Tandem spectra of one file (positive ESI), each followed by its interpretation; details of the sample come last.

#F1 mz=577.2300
577.2258 : 1000 precursor
333.1291 : 104
316.0605 : 378
304.0606 : 118
286.0493 : 91
267.1566 : 410
261.0419 : 75
259.0473 : 100
151.0392 : 435 C8H7O3+
133.0863 : 185 C6H13O3+
103.0754 : 181 C5H11O2+
89.0599 : 293 C4H9O2+
87.0442 : 80 C4H7O2+
59.0496 : 188 C3H7O+
Call: Tentative composition C29H37O12+. This scan alone may not settle the call. Observed at 133 s.

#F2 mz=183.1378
183.1378 : 137 precursor
165.1275 : 118 C11H17O+ (H2O lost)
151.0699 : 250
141.1274 : 427 C9H17O+ (C2H2O lost)
125.0961 : 335 C8H13O+ (C3H6O lost)
124.1202 : 111
123.1168 : 1000 C9H15+ (C2H4O2 lost)
123.0805 : 131 C8H11O+ (C3H8O lost)
121.1012 : 109 C9H13+ (C2H6O2 lost)
113.9637 : 126
95.0856 : 814 C7H11+ (C4H8O2 lost)
89.0598 : 299
81.0701 : 167 C6H9+
71.0495 : 374 C4H7O+
Call: Ion C11H19O2+, likely [M+H]+ of C11H18O2; structure open. Observed at 134 s.

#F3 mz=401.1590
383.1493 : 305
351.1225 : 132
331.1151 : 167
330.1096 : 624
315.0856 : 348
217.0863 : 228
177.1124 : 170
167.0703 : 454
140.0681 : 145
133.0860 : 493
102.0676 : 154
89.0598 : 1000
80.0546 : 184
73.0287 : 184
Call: Probably not a sample metabolite as such: calcium adduct ion, CaC16H29N2O7+. Observed at 135 s.

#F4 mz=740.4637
447.3472 : 30
221.1388 : 18
177.1122 : 140 C8H17O4+ (*CCOCCOCCOCCO)
175.0967 : 32
134.0893 : 31
133.0860 : 573 C6H13O3+ (*CCOCCOCCO)
131.0706 : 59 C6H11O3+
117.0911 : 20
107.0703 : 22
90.0631 : 27
89.0598 : 1000 C4H9O2+ (*CCOCCO)
87.0442 : 168 C4H7O2+
73.0652 : 10
Call: Likely HO-PEG16-OH, OCCOCCOCCOCCOCCOCCOCCOCCOCCOCCOCCOCCOCCOCCOCCOCCO (C32H66O17, [M+NH4]+). Observed at 135 s.
Candidates for C32H66O17 [M+NH4]+, with the chance of each: HO-PEG16-OH, OCCOCCOCCOCCOCCOCCOCCOCCOCCOCCOCCOCCOCCOCCOCCOCCO, p=0.84; not listed, p=0.16

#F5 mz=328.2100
183.1016 : 342 C10H15O3+
163.1119 : 375 C11H15O+
135.0804 : 391 C9H11O+
125.0962 : 551 C8H13O+
125.0597 : 433 C7H9O2+
123.0804 : 668 C8H11O+
109.0648 : 676 C7H9O+
107.0854 : 452 C8H11+
99.0441 : 1000 C5H7O2+
97.0648 : 380 C6H9O+
95.0856 : 371 C7H11+
95.0492 : 436 C6H7O+
85.0649 : 394 C5H9O+
71.0495 : 410 C4H7O+
Call: Ion C17H30NO5+, likely [M+NH4]+ of C17H26O5; structure open. This scan alone may not settle the call. Observed at 136 s.

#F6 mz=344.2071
309.1691 : 368 C17H25O5+ (H2O + NH3 lost)
291.1584 : 433 C17H23O4+ (2 H2O + NH3 lost)
181.0496 : 613 C9H9O4+
163.0755 : 693 C10H11O2+
151.0756 : 349 C9H11O2+
137.0598 : 312 C8H9O2+
123.0803 : 350 C8H11O+
109.0649 : 454 C7H9O+
105.0336 : 364 C7H5O+
99.0441 : 1000 C5H7O2+
95.0857 : 293 C7H11+
95.0492 : 373 C6H7O+
71.0494 : 285 C4H7O+
59.0609 : 302
Call: Tentative composition C17H30NO6+. This scan alone may not settle the call. Observed at 136 s.

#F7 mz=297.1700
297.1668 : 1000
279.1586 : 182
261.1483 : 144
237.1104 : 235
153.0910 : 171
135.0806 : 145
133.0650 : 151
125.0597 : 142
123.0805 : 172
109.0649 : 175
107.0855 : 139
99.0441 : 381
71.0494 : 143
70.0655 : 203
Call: Neutral losses: H2O to 279.1586, 2 H2O to 261.1483. Low-mass fragments fit 135.0806 C9H11O+, 123.0805 C8H11O+, 109.0649 C7H9O+, 107.0855 C8H11+, 99.0441 C5H7O2+, 71.0494 C4H7O+, 70.0655 C4H8N+. Observed at 137 s.

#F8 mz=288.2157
270.1418 : 373
253.1435 : 812
252.1311 : 323
235.1332 : 411
225.1486 : 1000 C13H21O3+ (C2H9NO lost)
213.1121 : 631
210.1206 : 360
209.1170 : 367
207.1379 : 924 C13H19O2+ (C2H11NO2 lost)
167.1068 : 395
149.0961 : 718 C10H13O+
121.1012 : 349 C9H13+
111.0804 : 343 C7H11O+
99.0441 : 400 C5H7O2+
Call: Tentative composition C15H30NO4+. This scan alone may not settle the call. Observed at 138 s.

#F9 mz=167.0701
149.0961 : 82
131.0855 : 55
125.0961 : 102
123.0805 : 72 C8H11O+ (CO2 lost)
121.1012 : 84
109.0648 : 164 C7H9O+ (C2H2O2 lost)
107.0855 : 155
106.0368 : 83
105.0335 : 1000 C7H5O+ (C2H6O2 lost)
102.9703 : 66
85.0649 : 428 C5H9O+ (C4H2O2 lost)
84.9598 : 305
81.0700 : 62 C6H9+ (C3H2O3 lost)
79.0544 : 71 C6H7+ (C3H4O3 lost)
Call: [M+H]+ of C9H10O3; a weak lead is 2-Hydroxyethyl benzoate, O=C(OCCO)c1ccccc1 or something close to it. Observed at 138 s.
Candidates for C9H10O3 [M+H]+, with the chance of each: 2-Hydroxyethyl benzoate, O=C(OCCO)c1ccccc1, p=0.18; not listed, p=0.82

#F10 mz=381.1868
381.1879 : 1000 precursor
363.1780 : 67 C18H28NaO6+ (H2O lost)
323.1462 : 27 C15H24NaO6+ (C3H6O lost)
265.1412 : 25 C13H22NaO4+
265.1045 : 69 C12H18NaO5+
239.0888 : 43 C10H16NaO5+
225.1097 : 74 C10H18NaO4+
223.0937 : 26 C10H16NaO4+
167.0682 : 41 C7H12NaO3+
123.0806 : 27 C8H11O+
123.0418 : 39 C5H8NaO2+
111.0416 : 29 C4H8NaO2+
95.0855 : 29 C7H11+
69.0338 : 53 C4H5O+
Call: Ion C18H30NaO7+, likely [M+Na]+ of C18H30O7; structure open. This scan alone may not settle the call. Observed at 139 s.

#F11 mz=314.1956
314.1955 : 349 precursor
269.1382 : 148 C14H21O5+ (C2H7N lost)
263.0801 : 119
261.1480 : 93 C16H21O3+ (2 H2O + NH3 lost)
245.0697 : 219
149.0961 : 88 C10H13O+
149.0599 : 1000 C9H9O2+
127.0755 : 120 C7H11O2+
125.0598 : 192 C7H9O2+
123.0805 : 111 C8H11O+
109.0649 : 109 C7H9O+
105.0336 : 171 C7H5O+
99.0442 : 169 C5H7O2+
95.0857 : 134 C7H11+
Call: Tentative composition C16H28NO5+. Observed at 140 s.

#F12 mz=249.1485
249.1481 : 1000 precursor
245.0695 : 669
231.1380 : 455 C15H19O2+ (H2O lost)
227.0593 : 216
208.0857 : 372
191.1065 : 282 C12H15O2+ (C3H6O lost)
189.1276 : 375 C13H17O+ (C2H4O2 lost)
189.1120 : 231
149.0961 : 275 C10H13O+
125.0964 : 398 C8H13O+
109.0649 : 216 C7H9O+
107.0855 : 255 C8H11+
99.0440 : 214 C5H7O2+
97.1013 : 244 C7H13+
Call: Composition C15H21O3+; not identified further. Observed at 141 s.

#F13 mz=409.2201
409.2209 : 1000 precursor
392.2132 : 24
391.2101 : 80 C20H32NaO6+ (H2O lost)
125.0960 : 22 C8H13O+
123.0805 : 19 C8H11O+
109.0649 : 20 C7H9O+
99.0442 : 33 C5H7O2+
95.0492 : 23 C6H7O+
89.0597 : 33 C4H9O2+
87.0443 : 16 C4H7O2+
85.0651 : 15 C5H9O+
83.0493 : 23 C5H7O+
71.0496 : 25 C4H7O+
59.0497 : 15 C3H7O+
Call: Ion C20H34NaO7+, likely [M+Na]+ of C20H34O7; structure open. Observed at 141 s.

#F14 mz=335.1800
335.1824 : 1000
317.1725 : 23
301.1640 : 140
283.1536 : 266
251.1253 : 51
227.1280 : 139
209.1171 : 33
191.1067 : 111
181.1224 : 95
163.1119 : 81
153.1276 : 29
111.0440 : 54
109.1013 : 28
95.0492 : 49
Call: Low-mass fragments fit 163.1119 C11H15O+, 153.1276 C10H17O+, 109.1013 C8H13+, 95.0492 C6H7O+. Observed at 141 s.

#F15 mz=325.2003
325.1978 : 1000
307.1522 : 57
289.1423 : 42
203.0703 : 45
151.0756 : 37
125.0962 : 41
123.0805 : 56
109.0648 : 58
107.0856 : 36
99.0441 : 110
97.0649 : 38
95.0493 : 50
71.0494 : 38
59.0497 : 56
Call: Low-mass fragments fit 125.0962 C8H13O+, 107.0856 C8H11+, 99.0441 C5H7O2+, 97.0649 C6H9O+, 95.0493 C6H7O+, 71.0494 C4H7O+, 59.0497 C3H7O+. Observed at 142 s.

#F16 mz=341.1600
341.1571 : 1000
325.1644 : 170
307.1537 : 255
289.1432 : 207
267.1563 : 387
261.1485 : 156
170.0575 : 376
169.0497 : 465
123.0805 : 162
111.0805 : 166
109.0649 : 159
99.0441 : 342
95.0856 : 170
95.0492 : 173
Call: Low-mass fragments fit 123.0805 C8H11O+, 111.0805 C7H11O+, 109.0649 C7H9O+, 99.0441 C5H7O2+, 95.0856 C7H11+, 95.0492 C6H7O+. Observed at 142 s.

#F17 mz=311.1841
311.1831 : 413 precursor
293.1741 : 304 C17H25O4+ (H2O lost)
209.1172 : 1000 C12H17O3+
181.1222 : 203 C11H17O2+
163.1118 : 262 C11H15O+
125.0960 : 320 C8H13O+
125.0597 : 619 C7H9O2+
123.0805 : 240 C8H11O+
121.1012 : 236 C9H13+
109.0648 : 199 C7H9O+
107.0855 : 262 C8H11+
99.0441 : 290 C5H7O2+
95.0855 : 213 C7H11+
93.0699 : 199 C7H9+
Call: Tentative composition C17H27O5+. This scan alone may not settle the call. Observed at 142 s.

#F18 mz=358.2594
295.1898 : 656 C17H27O4+ (C2H9NO lost)
277.1797 : 487 C17H25O3+ (C2H11NO2 lost)
259.1688 : 335 C17H23O2+ (C2H13NO3 lost)
153.0909 : 445 C9H13O2+
135.0803 : 370 C9H11O+
125.0960 : 442 C8H13O+
125.0597 : 335 C7H9O2+
123.0804 : 447 C8H11O+
111.0805 : 332 C7H11O+
109.0648 : 529 C7H9O+
99.0441 : 647 C5H7O2+
95.0856 : 420 C7H11+
95.0493 : 352 C6H7O+
74.0967 : 1000
Call: Tentative composition C19H36NO5+. Observed at 143 s.

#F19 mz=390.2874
309.2052 : 441 C18H29O4+ (C2H11NO2 lost)
291.1950 : 382 C18H27O3+ (C2H13NO3 lost)
273.1840 : 153 C18H25O2+
209.1538 : 276 C13H21O2+
167.1068 : 275 C10H15O2+
153.0910 : 141 C9H13O2+
149.0235 : 1000 C8H5O3+
125.0962 : 209 C8H13O+
123.0804 : 189 C8H11O+
121.1012 : 152 C9H13+
109.0649 : 166 C7H9O+
99.0441 : 293 C5H7O2+
85.0649 : 280 C5H9O+
71.0859 : 159 C5H11+
Call: Tentative composition C20H40NO6+. This scan alone may not settle the call. Observed at 143 s.

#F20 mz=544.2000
513.2745 : 46
343.1033 : 54 C15H19O9+
325.0911 : 48 C15H17O8+
199.0600 : 96 C9H11O5+
186.0847 : 18
185.0810 : 230 C9H13O4+
182.0532 : 99
181.0495 : 1000 C9H9O4+
155.0699 : 34
153.0549 : 65 C8H9O3+
140.0464 : 16
133.0860 : 52 C6H13O3+
89.0598 : 113 C4H9O2+
87.0443 : 38
Call: [M+NH4]+ of C24H30O13; a weak lead is COc1cc(C(=O)OCC2OC(Oc3cc(OC)c(OC)c(OC)c3)C(O)C(O)C2O)cc(OC)c1O or something close to it. Class: Tannins. Observed at 145 s.
Candidates for C24H30O13 [M+NH4]+, with the chance of each: COc1cc(C(=O)OCC2OC(Oc3cc(OC)c(OC)c(OC)c3)C(O)C(O)C2O)cc(OC)c1O, p=0.38; not listed, p=0.62

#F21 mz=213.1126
213.1122 : 806 precursor
167.1067 : 144 C10H15O2+ (CH2O2 lost)
150.0995 : 116
150.0632 : 384
149.0962 : 1000 C10H13O+ (CH2O2 + H2O lost)
149.0600 : 114 C9H9O2+ (C2H8O2 lost)
131.0856 : 329 C10H11+ (CH6O4 lost)
121.1012 : 375 C9H13+ (C2H4O4 lost)
107.0855 : 252 C8H11+
106.0368 : 199
105.0335 : 140 C7H5O+
93.0699 : 246 C7H9+
81.0701 : 171 C6H9+
79.0544 : 111 C6H7+
Call: Ion C11H17O4+, likely [M+H]+ of C11H16O4; structure open. Observed at 145 s.

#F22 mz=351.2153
351.2146 : 1000 precursor
334.2067 : 16
333.2038 : 70 C18H30NaO4+ (H2O lost)
333.1666 : 26
293.1718 : 14 C15H26NaO4+ (C3H6O lost)
235.0946 : 16 C11H16NaO4+
230.0698 : 21
207.1355 : 13 C11H20NaO2+
167.0682 : 16 C7H12NaO3+
125.0962 : 12 C8H13O+
109.0648 : 14 C7H9O+
105.0335 : 32 C7H5O+
99.0441 : 15 C5H7O2+
59.0496 : 10 C3H7O+
Call: Tentative composition C18H32NaO5+. Observed at 146 s.

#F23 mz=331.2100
331.2088 : 1000 precursor
279.1584 : 50
237.1124 : 44
230.0699 : 46
149.0598 : 328
143.1066 : 62 C8H15O2+
125.0961 : 68 C8H13O+
125.0599 : 44 C7H9O2+
107.0855 : 60 C8H11+
105.0335 : 95 C7H5O+
99.0441 : 59 C5H7O2+
95.0856 : 42 C7H11+
85.0649 : 39 C5H9O+
81.0701 : 43 C6H9+
Call: Tentative composition C15H32NaO6+. This ion alone may not settle the call. Observed at 146 s.

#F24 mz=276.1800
259.1525 : 476
241.1431 : 854 C13H21O4+ (H2O + NH3 lost)
234.0819 : 1000
203.1276 : 687 C10H19O4+ (C3H7NO lost)
165.0910 : 242 C10H13O2+
139.1117 : 677 C9H15O+
121.1012 : 535 C9H13+
105.0336 : 210 C7H5O+
99.0441 : 472 C5H7O2+
95.0856 : 213 C7H11+
93.0699 : 241 C7H9+
81.0701 : 284 C6H9+
71.0495 : 209 C4H7O+
59.0496 : 279 C3H7O+
Call: Ion C13H26NO5+, likely [M+NH4]+ of C13H22O5; structure open. Observed at 147 s.
Candidates for C13H22O5 [M+NH4]+, with the chance of each: 10-(oxiran-2-ylmethoxy)-10-oxodecanoic acid, O=C(O)CCCCCCCCC(=O)OCC1CO1, p=0.38; O=C1CCCCCCCCC(=O)OCC(O)CO1 (in silico), p=0.04; O=C1CCCCCCCCC(=O)OC(CO)CO1 (in silico), p=0.03; not listed, p=0.55

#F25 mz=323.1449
323.1462 : 1000 precursor
306.2063 : 33
305.1733 : 37
301.0951 : 56
207.0994 : 72 C10H16NaO3+
135.0804 : 34 C9H11O+
123.0804 : 39 C8H11O+
111.0803 : 33 C7H11O+
109.0648 : 29 C7H9O+
107.0857 : 32 C8H11+
105.0335 : 55 C7H5O+
99.0442 : 52 C5H7O2+
97.0648 : 31 C6H9O+
72.0811 : 42
Call: Ion C15H24NaO6+, likely [M+Na]+ of C15H24O6; structure open. Observed at 149 s.

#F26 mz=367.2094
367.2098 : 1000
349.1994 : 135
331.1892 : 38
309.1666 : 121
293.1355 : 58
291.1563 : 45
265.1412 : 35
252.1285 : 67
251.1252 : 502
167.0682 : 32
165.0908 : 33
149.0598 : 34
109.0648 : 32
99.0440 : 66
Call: Probably not a sample metabolite as such: magnesium adduct ion, MgC16H36O5Cl+. Observed at 150 s.

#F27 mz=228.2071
184.1531 : 67
183.1493 : 549 C10H19N2O+ (C2H7N lost)
156.1385 : 578 C9H18NO+ (C3H8N2 lost)
151.1119 : 100
150.0631 : 66
149.0598 : 596
133.1013 : 67
125.0962 : 118 C8H13O+
123.0804 : 49 C8H11O+
109.1012 : 80 C8H13+
107.0855 : 59 C8H11+
105.0336 : 165 C7H5O+
97.1013 : 51 C7H13+
72.0811 : 1000 C4H10N+
Call: Tentative composition C12H26N3O+. This scan alone may not settle the call. Observed at 150 s.

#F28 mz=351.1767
351.1770 : 474 precursor
333.2042 : 37
294.1388 : 38
293.1355 : 230 C14H22NaO5+ (C3H6O lost)
278.1075 : 18
277.1043 : 109 C13H18NaO5+ (C4H10O lost)
251.1254 : 23
236.0975 : 127
235.0941 : 1000 C11H16NaO4+
125.0962 : 14
123.0417 : 17
109.0648 : 45 C7H9O+
99.0441 : 20
59.0497 : 15
Call: Ion C17H28NaO6+, likely [M+Na]+ of C17H28O6; structure open. Observed at 150 s.

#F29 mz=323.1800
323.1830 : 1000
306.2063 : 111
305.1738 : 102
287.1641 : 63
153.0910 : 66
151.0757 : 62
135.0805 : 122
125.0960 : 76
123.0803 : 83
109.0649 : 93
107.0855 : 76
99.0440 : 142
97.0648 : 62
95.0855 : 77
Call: Low-mass fragments fit 135.0805 C9H11O+, 109.0649 C7H9O+, 107.0855 C8H11+, 97.0648 C6H9O+, 95.0855 C7H11+. Observed at 151 s.

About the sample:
Organism or sample type: Homo sapiens
MS platform: Q Exactive
Time: day 6
Extract: ethanol-water (9:1)
Material: oral cavity swab
Method: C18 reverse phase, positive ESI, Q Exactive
